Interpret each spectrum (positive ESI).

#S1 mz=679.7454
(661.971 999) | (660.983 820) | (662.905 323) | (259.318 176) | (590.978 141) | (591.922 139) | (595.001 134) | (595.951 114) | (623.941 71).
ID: Reads as inorganic or metal-containing ion. It comes off at 70.3 min.

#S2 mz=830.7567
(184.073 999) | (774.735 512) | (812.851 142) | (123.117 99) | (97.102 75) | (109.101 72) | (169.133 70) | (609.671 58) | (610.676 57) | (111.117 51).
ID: By mass alone: 123.117 C9H15+, 111.117 C8H15+, 109.101 C8H13+, 97.102 C7H13+. It comes off at 71.2 min.

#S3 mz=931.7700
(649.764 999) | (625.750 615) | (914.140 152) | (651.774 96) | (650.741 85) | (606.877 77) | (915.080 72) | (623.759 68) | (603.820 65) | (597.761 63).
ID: Ion formula C59H104NaO6+; adduct and structure open. This scan alone may not settle the call. It comes off at 71.3 min.

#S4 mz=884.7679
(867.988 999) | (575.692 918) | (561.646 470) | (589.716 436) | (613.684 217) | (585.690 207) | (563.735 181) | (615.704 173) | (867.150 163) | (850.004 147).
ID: Tentative composition C56H102NO6+. It comes off at 70.3 min.

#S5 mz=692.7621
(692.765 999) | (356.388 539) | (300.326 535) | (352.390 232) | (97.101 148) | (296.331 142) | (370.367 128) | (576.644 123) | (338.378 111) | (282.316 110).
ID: Reads as inorganic or metal-containing ion. This scan alone may not settle the call. It comes off at 71.4 min.

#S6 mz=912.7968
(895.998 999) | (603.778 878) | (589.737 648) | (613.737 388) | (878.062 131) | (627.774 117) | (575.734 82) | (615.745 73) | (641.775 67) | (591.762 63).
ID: Tentative composition C58H106NO6+. Much of the strong signal is not assigned to this ion. It comes off at 71.0 min.

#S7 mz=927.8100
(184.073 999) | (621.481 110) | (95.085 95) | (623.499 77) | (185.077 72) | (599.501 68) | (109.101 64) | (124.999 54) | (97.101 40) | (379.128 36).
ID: By mass alone: 109.101 C8H13+, 95.085 C7H11+. It comes off at 70.6 min.

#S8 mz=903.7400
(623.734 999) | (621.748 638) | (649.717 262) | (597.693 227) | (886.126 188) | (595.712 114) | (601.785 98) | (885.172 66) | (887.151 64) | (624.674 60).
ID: Ion formula C57H100NaO6+; adduct and structure open. This scan alone may not settle the call. It comes off at 70.4 min.

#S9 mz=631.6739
(109.101 999) C8H13+ | (95.086 786) C7H11+ | (123.117 756) C9H15+ | (97.101 537) C7H13+ | (137.133 395) C10H17+ | (151.148 350) C11H19+ | (111.117 302) C8H15+ | (99.081 163) C6H11O+ | (165.164 150) C12H21+ | (121.101 108) C9H13+.
ID: Tentative composition C44H87O+. It comes off at 70.5 min.

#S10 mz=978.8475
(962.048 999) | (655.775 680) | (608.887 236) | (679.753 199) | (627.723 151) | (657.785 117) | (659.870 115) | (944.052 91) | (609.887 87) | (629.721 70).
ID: Tentative composition C63H112NO6+. Much of the strong signal is not assigned to this ion. It comes off at 71.6 min.

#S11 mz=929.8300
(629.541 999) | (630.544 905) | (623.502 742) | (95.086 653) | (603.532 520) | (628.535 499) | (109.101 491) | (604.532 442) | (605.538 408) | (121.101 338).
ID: By mass alone: 121.101 C9H13+, 109.101 C8H13+, 95.086 C7H11+. It comes off at 71.1 min.

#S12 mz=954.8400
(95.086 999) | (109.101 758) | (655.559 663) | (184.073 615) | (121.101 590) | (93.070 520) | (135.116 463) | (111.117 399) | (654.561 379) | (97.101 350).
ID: By mass alone: 135.116 C10H15+, 121.101 C9H13+, 111.117 C8H15+, 109.101 C8H13+, 97.101 C7H13+, 95.086 C7H11+, 93.070 C7H9+. It comes off at 71.2 min.

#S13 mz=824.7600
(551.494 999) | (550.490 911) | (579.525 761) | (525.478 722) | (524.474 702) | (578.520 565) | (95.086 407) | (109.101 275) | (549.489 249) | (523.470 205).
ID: By mass alone: 109.101 C8H13+, 95.086 C7H11+. It comes off at 70.6 min.

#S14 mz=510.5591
(356.389 999) C23H50NO+ | (510.561 754) C34H72NO+ precursor | (338.378 686) C23H48N+ | (340.394 402) C23H50N+ | (272.295 310) C17H38NO+ | (282.315 89) C19H40N+ | (454.498 51) C30H64NO+ (loss of C4H8) | (339.386 46) | (466.534 42) C32H68N+ (loss of C2H4O).
ID: Likely formula C34H72NO ([M]+, ion C34H72NO+). It comes off at 71.5 min.
Possible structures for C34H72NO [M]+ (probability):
CCCCCCCCCCCCCCCCC[N+](CCO)(CCCC)CCCCCCCCCCC (in silico): 0.14
something else: 0.86

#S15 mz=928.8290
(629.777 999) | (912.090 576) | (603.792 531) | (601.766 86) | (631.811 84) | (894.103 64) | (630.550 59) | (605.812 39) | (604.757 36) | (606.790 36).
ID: Tentative composition C59H110NO6+. It comes off at 71.6 min.

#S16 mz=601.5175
(601.519 999) C39H69O4+ precursor | (95.086 532) C7H11+ | (109.101 330) C8H13+ | (121.101 226) C9H13+ | (135.117 216) C10H15+ | (97.101 183) C7H13+ | (123.117 162) C9H15+ | (149.132 137) C11H17+ | (265.252 135) C18H33O+ | (263.237 128) C18H31O+.
ID: Likely formula C39H70O5 ([M+H-H2O]+, ion C39H69O4+). It comes off at 70.2 min.

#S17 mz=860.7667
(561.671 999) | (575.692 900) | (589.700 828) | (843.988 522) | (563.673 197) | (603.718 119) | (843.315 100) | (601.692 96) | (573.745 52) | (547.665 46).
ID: Ion formula C54H102NO6+; adduct and structure open. This scan alone may not settle the call. It comes off at 70.4 min.

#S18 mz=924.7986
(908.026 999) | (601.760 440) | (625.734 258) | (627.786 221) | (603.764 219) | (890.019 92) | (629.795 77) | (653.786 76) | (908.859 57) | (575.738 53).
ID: Tentative composition C59H106NO6+. This scan alone may not settle the call. It comes off at 70.7 min.

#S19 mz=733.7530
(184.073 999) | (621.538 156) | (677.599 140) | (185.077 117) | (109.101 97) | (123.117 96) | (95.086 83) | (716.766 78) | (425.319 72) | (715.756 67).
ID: By mass alone: 123.117 C9H15+, 109.101 C8H13+, 95.086 C7H11+. It comes off at 70.2 min.

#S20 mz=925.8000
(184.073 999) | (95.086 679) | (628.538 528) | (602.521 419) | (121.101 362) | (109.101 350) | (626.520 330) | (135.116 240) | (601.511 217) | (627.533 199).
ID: By mass alone: 135.116 C10H15+, 121.101 C9H13+, 109.101 C8H13+, 95.086 C7H11+. It comes off at 70.5 min.

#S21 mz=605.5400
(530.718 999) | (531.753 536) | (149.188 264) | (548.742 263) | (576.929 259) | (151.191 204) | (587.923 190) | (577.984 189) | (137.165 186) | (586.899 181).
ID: Reads as inorganic or metal-containing ion. It comes off at 71.6 min.

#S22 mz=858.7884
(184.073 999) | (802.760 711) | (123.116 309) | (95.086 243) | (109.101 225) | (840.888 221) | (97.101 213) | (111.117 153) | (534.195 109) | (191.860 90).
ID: By mass alone: 123.116 C9H15+, 111.117 C8H15+, 109.101 C8H13+, 97.101 C7H13+, 95.086 C7H11+. It comes off at 71.7 min.

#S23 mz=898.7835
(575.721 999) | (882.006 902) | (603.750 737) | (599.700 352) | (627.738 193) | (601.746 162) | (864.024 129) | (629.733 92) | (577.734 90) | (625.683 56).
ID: Tentative composition C57H104NO6+. It comes off at 70.6 min.

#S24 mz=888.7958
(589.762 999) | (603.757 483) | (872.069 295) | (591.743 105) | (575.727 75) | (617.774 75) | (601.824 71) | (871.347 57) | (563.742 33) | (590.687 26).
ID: Ion formula C56H106NO6+; adduct and structure open. This scan alone may not settle the call. It comes off at 71.1 min.

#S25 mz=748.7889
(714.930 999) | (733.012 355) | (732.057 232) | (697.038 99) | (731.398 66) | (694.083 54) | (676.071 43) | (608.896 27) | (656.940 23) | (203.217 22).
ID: Tentative composition C50H102NO2+. This scan alone may not settle the call. Much of the strong signal is not assigned to this ion. It comes off at 71.1 min.

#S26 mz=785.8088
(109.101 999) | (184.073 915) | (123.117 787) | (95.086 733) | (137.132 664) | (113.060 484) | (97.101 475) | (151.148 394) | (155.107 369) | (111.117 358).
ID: By mass alone: 151.148 C11H19+, 137.132 C10H17+, 123.117 C9H15+, 111.117 C8H15+, 109.101 C8H13+, 97.101 C7H13+, 95.086 C7H11+. It comes off at 71.4 min.

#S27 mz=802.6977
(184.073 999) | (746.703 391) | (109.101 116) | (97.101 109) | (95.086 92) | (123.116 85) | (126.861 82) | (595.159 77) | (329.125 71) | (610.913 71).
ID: By mass alone: 109.101 C8H13+, 97.101 C7H13+, 95.086 C7H11+. It comes off at 71.0 min.

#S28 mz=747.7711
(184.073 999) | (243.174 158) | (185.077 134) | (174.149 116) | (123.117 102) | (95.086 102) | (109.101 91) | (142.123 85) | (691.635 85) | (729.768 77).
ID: By mass alone: 123.117 C9H15+, 109.101 C8H13+, 95.086 C7H11+. It comes off at 70.2 min.

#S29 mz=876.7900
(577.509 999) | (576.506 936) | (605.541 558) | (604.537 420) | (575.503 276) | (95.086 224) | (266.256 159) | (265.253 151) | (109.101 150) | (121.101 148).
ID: By mass alone: 121.101 C9H13+, 109.101 C8H13+, 95.086 C7H11+. It comes off at 70.7 min.

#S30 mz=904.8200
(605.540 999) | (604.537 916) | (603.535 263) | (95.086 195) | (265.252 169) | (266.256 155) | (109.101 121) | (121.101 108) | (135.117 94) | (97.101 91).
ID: Tentative composition C57H108NO6+. The selected precursor is its M+2 isotope peak. It comes off at 71.4 min.

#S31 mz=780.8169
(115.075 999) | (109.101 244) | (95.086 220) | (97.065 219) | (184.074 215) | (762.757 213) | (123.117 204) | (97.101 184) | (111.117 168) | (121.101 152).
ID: By mass alone: 123.117 C9H15+, 121.101 C9H13+, 111.117 C8H15+, 109.101 C8H13+, 97.101 C7H13+, 97.065 C6H9O+, 95.086 C7H11+. It comes off at 70.5 min.

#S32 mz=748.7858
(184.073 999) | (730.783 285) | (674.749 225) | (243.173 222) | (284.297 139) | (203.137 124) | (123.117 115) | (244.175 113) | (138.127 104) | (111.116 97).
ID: By mass alone: 138.127 C9H16N+, 123.117 C9H15+, 111.116 C8H15+. It comes off at 71.2 min.

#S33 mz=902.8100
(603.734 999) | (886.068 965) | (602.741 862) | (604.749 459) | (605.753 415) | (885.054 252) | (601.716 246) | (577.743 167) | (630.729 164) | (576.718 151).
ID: Tentative composition C57H108NO6+. This scan alone may not settle the call. It comes off at 70.8 min.

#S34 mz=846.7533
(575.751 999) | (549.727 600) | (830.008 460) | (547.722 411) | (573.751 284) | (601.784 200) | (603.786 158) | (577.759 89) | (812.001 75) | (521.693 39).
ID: Ion formula C53H100NO6+; adduct and structure open. This scan alone may not settle the call. It comes off at 70.2 min.

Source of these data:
Sample origin: Homo sapiens
Mass spectrometer: LTQ Orbitrap Velos
Run details: treatment: icMERS-CoV infection; method: lipidomics LC-MS/MS positive mode, HSS T3 column, LTQ Orbitrap Velos; time: 24 h; material: primary human airway epithelial cells
Title: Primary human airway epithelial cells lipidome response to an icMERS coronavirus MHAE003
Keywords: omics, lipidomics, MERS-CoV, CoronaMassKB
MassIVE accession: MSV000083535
